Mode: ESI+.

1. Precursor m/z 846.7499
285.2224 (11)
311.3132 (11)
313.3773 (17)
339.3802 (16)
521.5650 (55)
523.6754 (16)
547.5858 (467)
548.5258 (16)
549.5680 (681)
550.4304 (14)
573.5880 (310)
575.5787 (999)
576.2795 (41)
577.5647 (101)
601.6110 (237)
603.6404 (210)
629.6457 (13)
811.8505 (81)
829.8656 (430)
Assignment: Composition C53H100NO6+; not identified further. A better scan would help confirm this. Observed at 70.3 min.

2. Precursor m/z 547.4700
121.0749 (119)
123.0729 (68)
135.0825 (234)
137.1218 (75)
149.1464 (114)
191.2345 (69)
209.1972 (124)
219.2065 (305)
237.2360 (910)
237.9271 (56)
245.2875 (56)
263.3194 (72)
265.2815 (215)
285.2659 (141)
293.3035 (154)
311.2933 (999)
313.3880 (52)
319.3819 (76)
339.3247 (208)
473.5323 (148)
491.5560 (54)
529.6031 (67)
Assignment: Ion formula probably C35H63O4+. Observed at 70.1 min.

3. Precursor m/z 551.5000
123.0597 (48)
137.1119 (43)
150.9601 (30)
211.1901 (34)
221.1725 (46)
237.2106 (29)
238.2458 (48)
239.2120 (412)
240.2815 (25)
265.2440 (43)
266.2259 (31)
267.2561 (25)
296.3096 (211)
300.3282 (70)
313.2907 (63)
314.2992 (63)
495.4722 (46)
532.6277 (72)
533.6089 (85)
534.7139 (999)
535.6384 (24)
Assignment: Composition C35H67O4+; not identified further. A better scan would help confirm this. Observed at 70.6 min.

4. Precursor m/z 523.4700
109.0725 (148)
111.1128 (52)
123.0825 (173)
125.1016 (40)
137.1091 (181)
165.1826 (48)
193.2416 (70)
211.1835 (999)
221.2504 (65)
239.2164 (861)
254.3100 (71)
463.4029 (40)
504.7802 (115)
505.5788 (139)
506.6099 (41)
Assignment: Composition C33H63O4+; not identified further. A better scan would help confirm this. Observed at 69.8 min.

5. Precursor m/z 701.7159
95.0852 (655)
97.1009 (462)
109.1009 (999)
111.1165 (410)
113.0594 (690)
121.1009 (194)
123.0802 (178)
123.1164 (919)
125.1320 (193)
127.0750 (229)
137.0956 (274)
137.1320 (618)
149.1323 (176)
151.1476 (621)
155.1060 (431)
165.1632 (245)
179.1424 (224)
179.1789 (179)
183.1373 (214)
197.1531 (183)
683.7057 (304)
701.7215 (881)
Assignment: Candidate ion formulas, none certain: C48H93O2+ (100% of fragment height). Under C48H93O2+: peaks explained: 683.7057 C48H91O+, 197.1531 C12H21O2+, 183.1373 C11H19O2+, 179.1789 C13H23+, 179.1424 C12H19O+, 165.1632 C12H21+, 155.1060 C9H15O2+, 151.1476 C11H19+, 149.1323 C11H17+, 137.1320 C10H17+, 137.0956 C9H13O+, 127.0750 C7H11O2+, 125.1320 C9H17+, 123.1164 C9H15+, 123.0802 C8H11O+, 121.1009 C9H13+, 113.0594 C6H9O2+, 111.1165 C8H15+, 109.1009 C8H13+, 97.1009 C7H13+, 95.0852 C7H11+. Precursor loses H2O to 683.7057. Observed at 69.5 min.

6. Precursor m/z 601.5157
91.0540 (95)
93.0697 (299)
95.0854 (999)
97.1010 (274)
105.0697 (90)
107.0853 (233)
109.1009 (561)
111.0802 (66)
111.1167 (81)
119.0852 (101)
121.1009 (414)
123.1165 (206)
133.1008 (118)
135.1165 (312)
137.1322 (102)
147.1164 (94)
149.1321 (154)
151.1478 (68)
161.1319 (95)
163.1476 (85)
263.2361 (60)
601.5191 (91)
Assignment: C39H69O4+; most likely C39H70O5 as [M+H-H2O]+. No structure assigned. Confidence 0.84. Observed at 70.2 min.
Peak assignments: 91.0540 C7H7+ | 93.0697 C7H9+ | 95.0854 C7H11+ | 97.1010 C7H13+ | 105.0697 C8H9+ | 107.0853 C8H11+ | 109.1009 C8H13+ | 111.0802 C7H11O+ | 111.1167 C8H15+ | 119.0852 C9H11+ | 121.1009 C9H13+ | 123.1165 C9H15+ | 133.1008 C10H13+ | 135.1165 C10H15+ | 137.1322 C10H17+ | 147.1164 C11H15+ | 149.1321 C11H17+ | 151.1478 C11H19+ | 161.1319 C12H17+ | 163.1476 C12H19+ | 263.2361 C18H31O+ | 601.5191 C39H69O4+ (precursor)

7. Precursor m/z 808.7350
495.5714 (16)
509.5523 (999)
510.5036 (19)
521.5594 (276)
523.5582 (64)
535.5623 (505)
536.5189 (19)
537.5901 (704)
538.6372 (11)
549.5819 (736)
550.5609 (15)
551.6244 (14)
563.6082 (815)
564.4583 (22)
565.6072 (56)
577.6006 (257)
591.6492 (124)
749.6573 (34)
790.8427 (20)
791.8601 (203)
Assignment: Ion formula probably C50H98NO6+. Confidence 0.61. Observed at 70.2 min.
Peak assignments: 563.6082 C39H79O+

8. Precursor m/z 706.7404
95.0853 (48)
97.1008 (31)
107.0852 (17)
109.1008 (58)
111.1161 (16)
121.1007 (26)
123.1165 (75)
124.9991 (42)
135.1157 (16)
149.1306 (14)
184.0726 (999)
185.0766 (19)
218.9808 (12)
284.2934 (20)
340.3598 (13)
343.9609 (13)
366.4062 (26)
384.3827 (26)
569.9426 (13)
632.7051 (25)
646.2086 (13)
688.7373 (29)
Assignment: Low-mass fragments fit 123.1165 C9H15+, 109.1008 C8H13+. Observed at 69.9 min.

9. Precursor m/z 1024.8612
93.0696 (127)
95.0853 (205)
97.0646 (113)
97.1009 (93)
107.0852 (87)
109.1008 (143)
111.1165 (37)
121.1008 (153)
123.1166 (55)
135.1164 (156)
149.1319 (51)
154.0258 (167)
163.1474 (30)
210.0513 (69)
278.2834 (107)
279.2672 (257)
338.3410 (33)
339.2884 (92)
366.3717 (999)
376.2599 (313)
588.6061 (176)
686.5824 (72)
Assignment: Low-mass fragments fit 149.1319 C11H17+, 135.1164 C10H15+, 123.1166 C9H15+, 121.1008 C9H13+, 109.1008 C8H13+, 107.0852 C8H11+, 97.1009 C7H13+, 95.0853 C7H11+, 93.0696 C7H9+. Observed at 69.6 min.

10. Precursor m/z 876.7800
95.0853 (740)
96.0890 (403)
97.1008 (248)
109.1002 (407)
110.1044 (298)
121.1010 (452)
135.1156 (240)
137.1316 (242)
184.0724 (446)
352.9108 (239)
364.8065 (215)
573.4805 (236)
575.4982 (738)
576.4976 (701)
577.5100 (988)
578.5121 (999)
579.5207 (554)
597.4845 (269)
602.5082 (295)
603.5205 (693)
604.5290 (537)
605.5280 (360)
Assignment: Low-mass fragments fit 137.1316 C10H17+, 135.1156 C10H15+, 121.1010 C9H13+, 109.1002 C8H13+, 97.1008 C7H13+, 95.0853 C7H11+. Observed at 70.4 min.

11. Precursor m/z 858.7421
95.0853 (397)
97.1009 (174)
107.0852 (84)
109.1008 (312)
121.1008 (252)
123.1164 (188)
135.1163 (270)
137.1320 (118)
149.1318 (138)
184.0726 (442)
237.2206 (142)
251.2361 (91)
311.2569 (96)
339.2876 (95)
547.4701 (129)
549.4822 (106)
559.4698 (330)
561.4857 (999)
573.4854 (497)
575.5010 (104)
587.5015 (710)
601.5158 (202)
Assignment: Low-mass fragments fit 149.1318 C11H17+, 137.1320 C10H17+, 135.1163 C10H15+, 123.1164 C9H15+, 121.1008 C9H13+, 109.1008 C8H13+, 107.0852 C8H11+, 97.1009 C7H13+, 95.0853 C7H11+. Observed at 69.9 min.

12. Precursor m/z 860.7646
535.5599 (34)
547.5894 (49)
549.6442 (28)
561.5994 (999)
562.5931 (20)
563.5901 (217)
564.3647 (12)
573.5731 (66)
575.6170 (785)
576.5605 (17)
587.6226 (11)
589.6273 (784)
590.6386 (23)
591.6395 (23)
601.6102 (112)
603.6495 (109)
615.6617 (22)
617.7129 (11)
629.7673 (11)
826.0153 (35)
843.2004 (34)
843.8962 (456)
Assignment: Composition C54H102NO6+; not identified further. A better scan would help confirm this. Observed at 70.4 min.

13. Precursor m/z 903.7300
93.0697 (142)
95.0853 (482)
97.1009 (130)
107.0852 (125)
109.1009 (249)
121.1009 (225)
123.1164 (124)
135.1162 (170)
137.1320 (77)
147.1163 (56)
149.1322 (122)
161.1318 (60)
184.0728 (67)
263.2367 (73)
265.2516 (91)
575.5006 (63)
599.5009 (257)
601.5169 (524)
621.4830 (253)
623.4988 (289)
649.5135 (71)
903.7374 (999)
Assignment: C57H100NaO6+; most likely C57H100O6 as [M+Na]+. No structure assigned. Class: Glycerolipids. Confidence 0.90. Observed at 70.4 min.
Peak assignments: 93.0697 C7H9+ | 95.0853 C7H11+ | 97.1009 C7H13+ | 107.0852 C8H11+ | 109.1009 C8H13+ | 121.1009 C9H13+ | 123.1164 C9H15+ | 135.1162 C10H15+ | 137.1320 C10H17+ | 147.1163 C11H15+ | 149.1322 C11H17+ | 161.1318 C12H17+ | 184.0728 C9H12O4+• | 263.2367 C18H31O+ | 265.2516 C18H33O+ | 903.7374 C57H100NaO6+ (precursor)

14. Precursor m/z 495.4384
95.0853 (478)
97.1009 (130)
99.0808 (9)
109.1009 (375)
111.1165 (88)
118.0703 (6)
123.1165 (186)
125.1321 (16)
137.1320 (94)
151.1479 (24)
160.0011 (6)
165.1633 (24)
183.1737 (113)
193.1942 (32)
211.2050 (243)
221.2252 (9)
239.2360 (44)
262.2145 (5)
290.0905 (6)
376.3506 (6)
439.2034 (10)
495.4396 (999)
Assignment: Ion formula probably C31H59O4+. Observed at 69.9 min.
Peak assignments: 95.0853 C7H11+ | 97.1009 C7H13+ | 109.1009 C8H13+ | 111.1165 C8H15+ | 123.1165 C9H15+ | 137.1320 C10H17+ | 151.1479 C11H19+ | 165.1633 C12H21+ | 183.1737 C12H23O+ | 193.1942 C14H25+ | 211.2050 C14H27O+ | 239.2360 C16H31O+ | 495.4396 C31H59O4+ (precursor)

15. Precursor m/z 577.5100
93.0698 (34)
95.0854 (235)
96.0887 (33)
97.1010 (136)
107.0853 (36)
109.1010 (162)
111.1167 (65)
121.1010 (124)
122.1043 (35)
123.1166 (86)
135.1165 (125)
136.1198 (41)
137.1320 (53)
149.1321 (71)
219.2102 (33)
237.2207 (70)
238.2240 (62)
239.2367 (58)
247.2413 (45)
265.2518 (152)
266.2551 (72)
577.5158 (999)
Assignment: Low-mass fragments fit 149.1321 C11H17+, 137.1320 C10H17+, 135.1165 C10H15+, 123.1166 C9H15+, 121.1010 C9H13+, 111.1167 C8H15+, 109.1010 C8H13+, 107.0853 C8H11+, 97.1010 C7H13+, 95.0854 C7H11+, 93.0698 C7H9+. Observed at 70.0 min.

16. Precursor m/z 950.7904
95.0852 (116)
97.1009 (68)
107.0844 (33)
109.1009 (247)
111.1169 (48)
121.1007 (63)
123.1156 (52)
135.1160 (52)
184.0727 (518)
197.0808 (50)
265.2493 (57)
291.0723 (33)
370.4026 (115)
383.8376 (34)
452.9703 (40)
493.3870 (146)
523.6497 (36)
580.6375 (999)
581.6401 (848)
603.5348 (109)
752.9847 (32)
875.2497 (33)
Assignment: Low-mass fragments fit 135.1160 C10H15+, 123.1156 C9H15+, 121.1007 C9H13+, 109.1009 C8H13+, 97.1009 C7H13+, 95.0852 C7H11+. Observed at 69.7 min.

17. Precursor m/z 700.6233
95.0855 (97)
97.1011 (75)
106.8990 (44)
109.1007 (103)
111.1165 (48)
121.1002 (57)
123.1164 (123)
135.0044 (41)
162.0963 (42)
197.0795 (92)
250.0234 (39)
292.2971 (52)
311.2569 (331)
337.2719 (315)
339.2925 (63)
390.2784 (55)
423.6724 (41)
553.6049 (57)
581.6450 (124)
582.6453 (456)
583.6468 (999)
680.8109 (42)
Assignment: Low-mass fragments fit 123.1164 C9H15+, 121.1002 C9H13+, 109.1007 C8H13+, 97.1011 C7H13+, 95.0855 C7H11+. Observed at 69.8 min.

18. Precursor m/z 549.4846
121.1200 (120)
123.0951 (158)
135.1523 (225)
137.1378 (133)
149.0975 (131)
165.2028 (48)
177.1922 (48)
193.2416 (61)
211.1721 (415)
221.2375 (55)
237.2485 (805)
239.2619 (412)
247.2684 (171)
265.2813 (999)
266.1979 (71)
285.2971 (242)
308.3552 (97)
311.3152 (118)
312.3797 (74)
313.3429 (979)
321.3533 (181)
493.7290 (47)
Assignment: Composition C35H65O4+; not identified further. A better scan would help confirm this. Observed at 70.0 min.

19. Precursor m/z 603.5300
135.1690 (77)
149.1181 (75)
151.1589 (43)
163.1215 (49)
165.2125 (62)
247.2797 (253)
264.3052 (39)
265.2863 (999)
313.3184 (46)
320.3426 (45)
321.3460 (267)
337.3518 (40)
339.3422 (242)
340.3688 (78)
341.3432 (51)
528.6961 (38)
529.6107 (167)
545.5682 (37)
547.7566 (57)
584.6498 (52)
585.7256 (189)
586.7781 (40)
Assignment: Composition C39H71O4+; not identified further. A better scan would help confirm this. Observed at 70.6 min.

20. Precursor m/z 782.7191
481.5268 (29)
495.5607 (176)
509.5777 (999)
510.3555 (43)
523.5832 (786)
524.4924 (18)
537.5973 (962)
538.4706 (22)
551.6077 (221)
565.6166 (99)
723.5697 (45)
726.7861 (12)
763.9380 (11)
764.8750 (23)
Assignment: Ion formula probably C48H96NO6+. Observed at 70.2 min.

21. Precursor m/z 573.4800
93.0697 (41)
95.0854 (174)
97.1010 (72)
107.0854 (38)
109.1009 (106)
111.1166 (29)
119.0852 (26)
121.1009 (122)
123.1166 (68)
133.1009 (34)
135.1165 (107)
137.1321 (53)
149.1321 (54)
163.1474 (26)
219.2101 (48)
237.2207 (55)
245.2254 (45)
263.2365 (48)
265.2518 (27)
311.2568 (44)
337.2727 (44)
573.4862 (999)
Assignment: Candidate ion formulas, none certain: C32H65N2O6+ (96% of fragment height). Low-mass fragments fit 163.1474 C12H19+, 149.1321 C11H17+, 137.1321 C10H17+, 135.1165 C10H15+, 133.1009 C10H13+, 123.1166 C9H15+, 121.1009 C9H13+, 119.0852 C9H11+, 111.1166 C8H15+, 109.1009 C8H13+, 107.0854 C8H11+, 97.1010 C7H13+, 95.0854 C7H11+, 93.0697 C7H9+. Observed at 70.4 min.

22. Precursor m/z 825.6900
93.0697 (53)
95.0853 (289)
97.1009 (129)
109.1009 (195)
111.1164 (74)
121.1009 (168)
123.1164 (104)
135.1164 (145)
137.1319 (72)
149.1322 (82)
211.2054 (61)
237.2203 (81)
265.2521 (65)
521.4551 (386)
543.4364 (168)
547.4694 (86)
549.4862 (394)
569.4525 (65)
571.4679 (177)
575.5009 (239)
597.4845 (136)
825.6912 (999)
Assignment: C51H94NaO6+; most likely C51H94O6 as [M+Na]+. No structure assigned. Class: Glycerolipids. Confidence 0.89. Observed at 70.0 min.
Peak assignments: 93.0697 C7H9+ | 95.0853 C7H11+ | 97.1009 C7H13+ | 109.1009 C8H13+ | 111.1164 C8H15+ | 121.1009 C9H13+ | 123.1164 C9H15+ | 135.1164 C10H15+ | 137.1319 C10H17+ | 149.1322 C11H17+ | 211.2054 C14H27O+ | 237.2203 C16H29O+ | 265.2521 C18H33O+ | 569.4525 C35H62NaO4+ | 597.4845 C37H66NaO4+ | 825.6912 C51H94NaO6+ (precursor)

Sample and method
Sample origin: Homo sapiens
Acquired on: LTQ Orbitrap Velos
Preparation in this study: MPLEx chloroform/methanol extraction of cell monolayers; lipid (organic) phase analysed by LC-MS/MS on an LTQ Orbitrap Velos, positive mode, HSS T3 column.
Sample metadata: method: lipidomics LC-MS/MS positive mode, HSS T3 column, LTQ Orbitrap Velos; treatment: icMERS-CoV infection; time: 24 h; material: primary human airway epithelial cells
Dataset: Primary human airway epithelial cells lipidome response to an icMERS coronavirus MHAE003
